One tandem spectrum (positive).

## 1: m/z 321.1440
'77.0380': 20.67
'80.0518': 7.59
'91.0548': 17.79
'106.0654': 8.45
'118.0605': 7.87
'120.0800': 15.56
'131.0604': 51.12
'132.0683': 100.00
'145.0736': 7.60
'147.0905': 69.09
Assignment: Likely formula C16H20N2O5 ([M+H]+, ion C16H21N2O5+). Observed at 1.2 min.
Assigned peaks: m/z 147.0905 C9H11N2+ | m/z 131.0604 C8H7N2+ | m/z 120.0800 C8H10N+ | m/z 106.0654 C7H8N+ | m/z 91.0548 C7H7+ | m/z 77.0380 C6H5+

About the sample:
Source: Antarctic bacteria
Mass spectrometer: Agilent QTOF
Preparation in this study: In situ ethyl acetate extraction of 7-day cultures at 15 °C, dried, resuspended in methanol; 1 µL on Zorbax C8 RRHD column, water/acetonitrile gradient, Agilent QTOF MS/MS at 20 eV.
Sample: medium: IMA
Title: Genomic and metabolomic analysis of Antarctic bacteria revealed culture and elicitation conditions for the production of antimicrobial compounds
Tags: Metabolome, Antarctic, Bacteria
Repository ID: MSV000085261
